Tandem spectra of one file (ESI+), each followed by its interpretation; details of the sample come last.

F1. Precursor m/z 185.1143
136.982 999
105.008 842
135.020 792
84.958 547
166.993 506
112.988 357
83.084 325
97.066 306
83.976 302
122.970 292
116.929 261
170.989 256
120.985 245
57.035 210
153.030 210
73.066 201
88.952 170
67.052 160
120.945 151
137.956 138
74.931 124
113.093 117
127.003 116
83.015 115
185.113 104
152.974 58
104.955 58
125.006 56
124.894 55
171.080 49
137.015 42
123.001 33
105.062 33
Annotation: No confident match or formula. Retention time: 12.5 min.

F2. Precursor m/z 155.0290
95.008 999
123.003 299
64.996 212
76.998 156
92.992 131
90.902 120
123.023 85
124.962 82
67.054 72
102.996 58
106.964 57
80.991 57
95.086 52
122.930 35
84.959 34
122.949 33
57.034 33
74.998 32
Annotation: Mass differences fit CH4O to 123.003, C2H4O2 to 95.008. Retention time: 11.5 min.

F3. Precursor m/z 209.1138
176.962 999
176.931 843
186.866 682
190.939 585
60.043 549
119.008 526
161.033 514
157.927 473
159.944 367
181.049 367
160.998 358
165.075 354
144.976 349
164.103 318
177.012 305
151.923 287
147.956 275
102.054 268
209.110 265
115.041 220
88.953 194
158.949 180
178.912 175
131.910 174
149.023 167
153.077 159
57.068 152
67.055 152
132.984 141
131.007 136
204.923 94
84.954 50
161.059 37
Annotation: Unassigned. Retention time: 11.2 min.

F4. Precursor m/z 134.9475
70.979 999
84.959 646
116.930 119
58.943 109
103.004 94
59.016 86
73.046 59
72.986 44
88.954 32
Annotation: Reads as inorganic or metal-containing ion. Retention time: 11.3 min.

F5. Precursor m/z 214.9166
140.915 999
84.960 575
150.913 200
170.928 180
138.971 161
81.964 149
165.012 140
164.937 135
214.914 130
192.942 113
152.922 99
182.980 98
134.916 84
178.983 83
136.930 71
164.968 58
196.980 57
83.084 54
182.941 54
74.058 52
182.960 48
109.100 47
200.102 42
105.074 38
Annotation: Mass differences fit CO2 to 170.928, C2H2O3 to 140.915. Retention time: 11.5 min.

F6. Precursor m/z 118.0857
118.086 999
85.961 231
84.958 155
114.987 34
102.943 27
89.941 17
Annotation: Reads as inorganic or metal-containing ion. Retention time: 12.0 min.

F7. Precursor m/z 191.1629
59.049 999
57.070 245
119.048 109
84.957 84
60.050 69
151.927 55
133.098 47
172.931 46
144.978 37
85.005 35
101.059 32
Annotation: No confident match or formula. Retention time: 12.5 min.

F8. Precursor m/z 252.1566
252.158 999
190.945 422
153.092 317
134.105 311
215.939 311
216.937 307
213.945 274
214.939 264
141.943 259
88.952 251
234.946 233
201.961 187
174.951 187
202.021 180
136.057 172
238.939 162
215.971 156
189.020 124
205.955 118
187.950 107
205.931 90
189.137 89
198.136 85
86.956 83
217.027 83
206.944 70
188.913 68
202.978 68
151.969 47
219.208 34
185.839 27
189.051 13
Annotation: Ion formula C12H23NNaO3+; adduct and structure open. Another ion of the same compound would help confirm this. Much of the strong signal is not assigned to this ion. Retention time: 12.3 min.

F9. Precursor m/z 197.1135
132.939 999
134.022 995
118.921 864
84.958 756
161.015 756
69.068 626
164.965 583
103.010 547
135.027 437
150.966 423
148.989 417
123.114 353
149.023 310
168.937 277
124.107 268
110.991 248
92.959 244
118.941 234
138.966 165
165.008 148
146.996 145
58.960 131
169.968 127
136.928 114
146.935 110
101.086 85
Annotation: Mass differences fit C2H2O3 to 123.114. Retention time: 11.8 min.

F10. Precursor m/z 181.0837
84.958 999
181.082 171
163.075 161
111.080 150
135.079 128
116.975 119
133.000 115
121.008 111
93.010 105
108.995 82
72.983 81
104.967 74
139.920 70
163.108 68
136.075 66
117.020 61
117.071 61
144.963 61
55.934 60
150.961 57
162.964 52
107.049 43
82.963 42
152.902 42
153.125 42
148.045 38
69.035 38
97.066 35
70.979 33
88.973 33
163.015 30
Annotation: Best ion formula, uncertain: C8H14NaO3+. The call may need more than this one scan. Much of the strong signal is not assigned to this ion. Retention time: 11.9 min.

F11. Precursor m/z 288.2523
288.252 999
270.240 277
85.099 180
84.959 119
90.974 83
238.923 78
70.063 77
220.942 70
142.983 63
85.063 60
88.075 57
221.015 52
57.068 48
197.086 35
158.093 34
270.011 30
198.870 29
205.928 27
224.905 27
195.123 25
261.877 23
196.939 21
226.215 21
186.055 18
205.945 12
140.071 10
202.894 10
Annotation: Best ion formula, uncertain: C16H34NO3+. A better scan would help confirm this. Retention time: 10.9 min.

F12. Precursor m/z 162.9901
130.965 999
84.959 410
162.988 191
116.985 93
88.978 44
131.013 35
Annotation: Reads as inorganic or metal-containing ion. Retention time: 11.2 min.

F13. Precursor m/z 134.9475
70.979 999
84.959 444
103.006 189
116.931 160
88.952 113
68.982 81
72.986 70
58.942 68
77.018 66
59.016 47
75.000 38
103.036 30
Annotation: Reads as inorganic or metal-containing ion. Retention time: 12.2 min.

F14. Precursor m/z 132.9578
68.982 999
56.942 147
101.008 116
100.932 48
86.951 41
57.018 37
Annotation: Reads as inorganic or metal-containing ion. Retention time: 12.4 min.

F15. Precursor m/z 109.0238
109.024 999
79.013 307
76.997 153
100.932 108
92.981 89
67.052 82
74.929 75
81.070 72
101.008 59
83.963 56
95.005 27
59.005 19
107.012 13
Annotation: Mass differences fit CH2O to 79.013, CH4O to 76.997. Retention time: 10.9 min.

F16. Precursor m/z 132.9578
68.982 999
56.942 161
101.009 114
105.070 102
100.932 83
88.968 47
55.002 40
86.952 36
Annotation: Reads as inorganic or metal-containing ion. Retention time: 11.9 min.

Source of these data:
MS platform: 6545 Q-TOF LC/MS
Study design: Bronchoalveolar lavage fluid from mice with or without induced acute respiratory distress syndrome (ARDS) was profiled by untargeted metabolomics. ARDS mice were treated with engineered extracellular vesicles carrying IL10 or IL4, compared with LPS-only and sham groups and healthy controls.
Run details: run type: blank
Project: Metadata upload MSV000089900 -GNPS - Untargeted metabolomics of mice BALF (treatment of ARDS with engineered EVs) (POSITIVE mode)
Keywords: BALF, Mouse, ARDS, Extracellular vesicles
